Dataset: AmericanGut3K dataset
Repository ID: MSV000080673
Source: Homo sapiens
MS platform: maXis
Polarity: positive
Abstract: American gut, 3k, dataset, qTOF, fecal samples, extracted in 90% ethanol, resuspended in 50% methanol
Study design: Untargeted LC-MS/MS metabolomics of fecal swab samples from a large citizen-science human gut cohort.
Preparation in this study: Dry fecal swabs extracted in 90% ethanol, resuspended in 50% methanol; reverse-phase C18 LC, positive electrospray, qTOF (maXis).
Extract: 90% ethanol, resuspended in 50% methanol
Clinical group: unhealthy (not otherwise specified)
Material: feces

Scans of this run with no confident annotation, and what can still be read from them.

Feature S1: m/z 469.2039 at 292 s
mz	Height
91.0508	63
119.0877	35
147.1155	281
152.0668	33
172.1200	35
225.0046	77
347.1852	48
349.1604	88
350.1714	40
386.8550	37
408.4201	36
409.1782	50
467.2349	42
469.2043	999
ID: Tentative composition C21H34NaO10+.

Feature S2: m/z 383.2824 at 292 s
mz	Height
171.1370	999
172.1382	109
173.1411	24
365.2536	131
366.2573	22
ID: Ranked ion formulas (unconfirmed): C23H35N4O+, score 0.23; C20H39N4OS+, score 0.10.

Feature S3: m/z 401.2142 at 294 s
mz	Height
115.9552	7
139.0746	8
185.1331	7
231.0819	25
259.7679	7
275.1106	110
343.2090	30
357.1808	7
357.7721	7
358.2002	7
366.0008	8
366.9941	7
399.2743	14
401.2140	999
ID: Ion C18H34NaO8+, likely [M+Na]+ of C18H34O8; structure open. Class: Carboxylic acids and derivatives. This scan alone may not settle the call.
Peak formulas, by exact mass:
  401.2140: C18H34NaO8+ precursor
  185.1331: C14H17+
  139.0746: C8H11O2+
Structure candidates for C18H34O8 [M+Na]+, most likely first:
  CCCCCCCC(=O)OCCOCCOCCOCCOCC(=O)O 0.41
  CCCCC(CC)C(=O)OCCOCCOCCOCCOCC(=O)O 0.17
  none of these 0.42

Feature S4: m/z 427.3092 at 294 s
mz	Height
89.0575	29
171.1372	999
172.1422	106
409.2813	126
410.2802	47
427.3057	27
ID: Ranked ion formulas (unconfirmed): C22H43N4O2S+, score 0.32; C25H39N4O2+, score 0.19.

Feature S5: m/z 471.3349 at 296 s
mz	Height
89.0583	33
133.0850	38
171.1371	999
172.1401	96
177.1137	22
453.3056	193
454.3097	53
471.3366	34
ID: Ranked ion formulas (unconfirmed): C27H43N4O3+, score 0.13.

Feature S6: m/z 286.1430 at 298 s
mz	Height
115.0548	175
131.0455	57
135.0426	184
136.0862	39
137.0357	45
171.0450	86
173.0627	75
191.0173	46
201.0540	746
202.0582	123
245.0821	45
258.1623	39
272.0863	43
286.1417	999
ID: Ion formula C17H20NO3+; adduct and structure open. Class: Benzodioxoles. This scan alone may not settle the call.
Peak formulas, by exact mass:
  286.1417: C17H20NO3+ precursor
  201.0540: C12H9O3+ loss of C5H11N
  115.0548: C9H7+

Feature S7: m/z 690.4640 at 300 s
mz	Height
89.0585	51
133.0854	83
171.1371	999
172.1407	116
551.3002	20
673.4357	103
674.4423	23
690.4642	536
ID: Likely CCCCCCCC(=O)OCCOCCOCCOCCOCCOCCOCCOCCOCCOCCOCCOCCO (C32H64O14, [M+NH4]+). Class: Fatty Acyls.
Peak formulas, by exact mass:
  690.4642: C32H68NO14+ precursor
  673.4357: C32H65O14+ loss of NH3
  171.1371: C10H19O2+ (piece *CCOC(=O)CCCCCCC)
  133.0854: C6H13O3+ (piece *CCOCCOCCO)
  89.0585: C4H9O2+ (piece *CCOCCO)
Structure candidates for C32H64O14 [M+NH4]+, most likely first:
  CCCCCCCC(=O)OCCOCCOCCOCCOCCOCCOCCOCCOCCOCCOCCOCCO 0.78
  none of these 0.22

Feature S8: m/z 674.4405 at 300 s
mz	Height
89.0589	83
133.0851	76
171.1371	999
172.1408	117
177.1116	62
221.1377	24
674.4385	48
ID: Ranked ion formulas (unconfirmed): C42H60NO6+, score 0.10. Fragments with one fitting formula: 89.0589 C4H9O2+.

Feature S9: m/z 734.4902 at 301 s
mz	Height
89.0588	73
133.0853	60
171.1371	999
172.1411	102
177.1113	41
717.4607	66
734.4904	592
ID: Likely CCCCCCCC(=O)OCCOCCOCCOCCOCCOCCOCCOCCOCCOCCOCCOCCOCCO (C34H68O15, [M+NH4]+). Class: Fatty Acyls.
Peak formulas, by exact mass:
  734.4904: C34H72NO15+ precursor
  717.4607: C34H69O15+ loss of NH3
  177.1113: C8H17O4+ (piece *CCOCCOCCOCCO)
  171.1371: C10H19O2+ (piece *CCOC(=O)CCCCCCC)
  133.0853: C6H13O3+ (piece *CCOCCOCCO)
  89.0588: C4H9O2+ (piece *CCOCCO)
Structure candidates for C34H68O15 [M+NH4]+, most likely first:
  CCCCCCCC(=O)OCCOCCOCCOCCOCCOCCOCCOCCOCCOCCOCCOCCOCCO 0.74
  CCCCC(CC)C(=O)OCCOCCOCCOCCOCCOCCOCCOCCOCCOCCOCCOCCOCCO 0.04
  none of these 0.22

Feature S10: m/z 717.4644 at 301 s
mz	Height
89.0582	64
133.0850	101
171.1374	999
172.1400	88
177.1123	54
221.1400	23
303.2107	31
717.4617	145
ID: Likely CCCCCCCC(=O)OCCOCCOCCOCCOCCOCCOCCOCCOCCOCCOCCOCCOCCO (C34H68O15, [M+H]+). Class: Fatty Acyls.
Peak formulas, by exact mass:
  717.4617: C34H69O15+ precursor
  177.1123: C8H17O4+ (piece *CCOCCOCCOCCO)
  171.1374: C10H19O2+ (piece *CCOC(=O)CCCCCCC)
  133.0850: C6H13O3+ (piece *CCOCCOCCO)
Structure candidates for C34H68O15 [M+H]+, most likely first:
  CCCCCCCC(=O)OCCOCCOCCOCCOCCOCCOCCOCCOCCOCCOCCOCCOCCO 0.75
  none of these 0.25

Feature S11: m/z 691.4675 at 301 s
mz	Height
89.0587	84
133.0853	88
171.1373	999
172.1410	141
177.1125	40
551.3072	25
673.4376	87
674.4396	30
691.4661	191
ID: Likely CCCCCCCC(=O)OCCOCCOCCOCCOCCOCCOCCOCCOCCOCCOCCOCCO (C32H64O14, [M+NH4]+). Class: Fatty Acyls. The selected precursor is its M+1 isotope peak.

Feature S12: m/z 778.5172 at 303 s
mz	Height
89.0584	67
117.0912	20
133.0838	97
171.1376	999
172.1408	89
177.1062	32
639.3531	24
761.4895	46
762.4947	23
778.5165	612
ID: Likely CCCCCCCC(=O)OCCOCCOCCOCCOCCOCCOCCOCCOCCOCCOCCOCCOCCOCCO (C36H72O16, [M+NH4]+). Class: Fatty Acyls.
Peak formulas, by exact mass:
  778.5165: C36H76NO16+ precursor
  761.4895: C36H73O16+ loss of NH3
  171.1376: C10H19O2+ (piece *CCOC(=O)CCCCCCC)
Structure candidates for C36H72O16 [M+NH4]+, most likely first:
  CCCCCCCC(=O)OCCOCCOCCOCCOCCOCCOCCOCCOCCOCCOCCOCCOCCOCCO 0.72
  CCCCC(CC)C(=O)OCCOCCOCCOCCOCCOCCOCCOCCOCCOCCOCCOCCOCCOCCO 0.04
  none of these 0.24

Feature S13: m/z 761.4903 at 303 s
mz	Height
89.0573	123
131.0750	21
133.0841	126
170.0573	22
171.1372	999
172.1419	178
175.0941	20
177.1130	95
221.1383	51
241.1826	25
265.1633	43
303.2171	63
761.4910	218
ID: Tentative composition C36H73O16+. This scan alone may not settle the call.
Peak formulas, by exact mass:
  761.4910: C36H73O16+ precursor
  303.2171: C16H31O5+
  265.1633: C12H25O6+
  221.1383: C10H21O5+
  171.1372: C10H19O2+
Structure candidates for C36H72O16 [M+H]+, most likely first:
  CCCCC(CC)C(=O)OCCOCCOCCOCCOCCOCCOCCOCCOCCOCCOCCOCCOCCOCCO 0.15
  CCCCCCCC(=O)OCCOCCOCCOCCOCCOCCOCCOCCOCCOCCOCCOCCOCCOCCO 0.08
  none of these 0.77

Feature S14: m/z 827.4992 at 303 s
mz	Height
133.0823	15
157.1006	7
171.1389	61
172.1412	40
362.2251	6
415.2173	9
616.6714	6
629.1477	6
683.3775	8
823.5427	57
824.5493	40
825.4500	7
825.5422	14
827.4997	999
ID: Tentative composition C38H76NaO17+. This ion alone may not settle the call.

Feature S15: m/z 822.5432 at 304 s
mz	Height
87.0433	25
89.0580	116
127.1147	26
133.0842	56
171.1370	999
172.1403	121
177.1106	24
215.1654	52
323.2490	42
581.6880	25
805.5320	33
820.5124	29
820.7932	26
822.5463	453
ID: Tentative composition C38H80NO17+. This ion alone may not settle the call.
Peak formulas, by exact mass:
  822.5463: C38H80NO17+ precursor
  171.1370: C10H19O2+

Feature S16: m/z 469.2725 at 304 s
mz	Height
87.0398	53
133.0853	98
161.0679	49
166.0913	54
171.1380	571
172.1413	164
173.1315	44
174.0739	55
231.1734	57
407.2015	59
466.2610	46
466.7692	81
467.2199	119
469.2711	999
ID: Fragments with one fitting formula: 173.1315 C13H17+, 171.1380 C10H19O2+.

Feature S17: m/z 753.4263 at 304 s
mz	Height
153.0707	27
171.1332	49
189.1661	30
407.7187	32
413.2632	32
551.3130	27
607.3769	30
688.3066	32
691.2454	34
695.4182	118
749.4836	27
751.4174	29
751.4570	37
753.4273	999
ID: Ion formula C34H66NaO16+; adduct and structure open. This ion alone may not settle the call.

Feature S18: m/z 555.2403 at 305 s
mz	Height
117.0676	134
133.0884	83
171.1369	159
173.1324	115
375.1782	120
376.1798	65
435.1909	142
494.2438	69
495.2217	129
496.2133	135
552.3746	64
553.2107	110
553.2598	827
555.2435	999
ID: Tentative composition C25H40NaO12+. This scan alone may not settle the call.

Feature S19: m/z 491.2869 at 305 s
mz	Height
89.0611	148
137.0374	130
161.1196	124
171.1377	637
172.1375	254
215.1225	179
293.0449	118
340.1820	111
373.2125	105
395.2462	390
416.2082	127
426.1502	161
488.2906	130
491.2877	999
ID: Unknown.

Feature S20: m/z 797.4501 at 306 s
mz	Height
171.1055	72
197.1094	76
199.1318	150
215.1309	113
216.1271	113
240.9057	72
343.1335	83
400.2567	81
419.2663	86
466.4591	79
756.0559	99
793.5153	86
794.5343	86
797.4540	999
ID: Ion formula C36H70NaO17+; adduct and structure open. This ion alone may not settle the call.

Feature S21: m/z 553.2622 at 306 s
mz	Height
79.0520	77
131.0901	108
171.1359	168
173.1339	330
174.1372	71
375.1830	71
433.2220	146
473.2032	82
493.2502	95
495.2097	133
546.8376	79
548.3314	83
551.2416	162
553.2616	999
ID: Tentative composition C26H42NaO11+. This scan alone may not settle the call.

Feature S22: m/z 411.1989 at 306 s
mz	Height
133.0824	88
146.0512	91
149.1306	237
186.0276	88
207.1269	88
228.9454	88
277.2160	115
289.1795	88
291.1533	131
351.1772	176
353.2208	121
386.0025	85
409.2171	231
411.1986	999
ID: Tentative composition C19H32NaO8+.

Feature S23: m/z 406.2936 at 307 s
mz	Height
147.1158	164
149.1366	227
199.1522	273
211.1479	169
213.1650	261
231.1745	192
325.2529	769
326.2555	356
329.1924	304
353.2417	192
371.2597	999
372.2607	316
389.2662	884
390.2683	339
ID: Ion formula C24H40NO4+; adduct and structure open. This scan alone may not settle the call.

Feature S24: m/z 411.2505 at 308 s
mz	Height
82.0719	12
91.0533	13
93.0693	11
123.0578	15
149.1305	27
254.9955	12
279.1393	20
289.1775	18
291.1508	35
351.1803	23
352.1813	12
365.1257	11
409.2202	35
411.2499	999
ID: Tentative composition C24H36NaO4+. This scan alone may not settle the call.

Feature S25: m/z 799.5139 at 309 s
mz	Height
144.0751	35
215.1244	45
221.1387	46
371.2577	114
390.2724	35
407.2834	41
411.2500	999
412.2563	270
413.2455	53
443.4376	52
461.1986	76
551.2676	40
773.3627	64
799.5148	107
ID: Tentative composition C48H72NaO8+.
Peak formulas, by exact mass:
  799.5148: C48H72NaO8+ precursor
  371.2577: C24H35O3+
  215.1244: C9H20NaO4+

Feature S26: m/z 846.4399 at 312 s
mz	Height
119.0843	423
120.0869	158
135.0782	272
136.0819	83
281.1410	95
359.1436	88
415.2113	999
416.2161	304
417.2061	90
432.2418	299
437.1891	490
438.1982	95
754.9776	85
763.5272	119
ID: Tentative composition C48H64NO12+. This ion alone may not settle the call.
Peak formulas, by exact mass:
  438.1982: C18H32NO11+
  437.1891: C33H25O+
  432.2418: C17H38NO11+
  417.2061: C27H29O4+
  415.2113: C24H31O6+
  359.1436: C27H19O+
  119.0843: C9H11+

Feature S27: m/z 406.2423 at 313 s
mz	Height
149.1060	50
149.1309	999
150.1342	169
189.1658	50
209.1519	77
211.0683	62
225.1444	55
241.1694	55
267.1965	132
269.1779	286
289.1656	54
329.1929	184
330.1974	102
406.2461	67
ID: Tentative composition C19H36NO8+. This scan alone may not settle the call. Some main peaks are unassigned, so the spectrum may be mixed.

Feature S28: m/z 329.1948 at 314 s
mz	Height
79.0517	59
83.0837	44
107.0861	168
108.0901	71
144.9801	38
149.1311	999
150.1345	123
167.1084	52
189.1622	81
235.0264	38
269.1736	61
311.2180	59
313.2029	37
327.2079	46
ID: Ion formula C17H29O6+; adduct and structure open. This scan alone may not settle the call.

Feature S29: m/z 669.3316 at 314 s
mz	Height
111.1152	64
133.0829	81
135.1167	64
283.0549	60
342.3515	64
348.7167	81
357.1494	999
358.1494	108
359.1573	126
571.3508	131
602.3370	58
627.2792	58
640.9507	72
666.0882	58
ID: Neutral losses: H3PO4 to 571.3508. Fragments with one fitting formula: 135.1167 C10H15+.
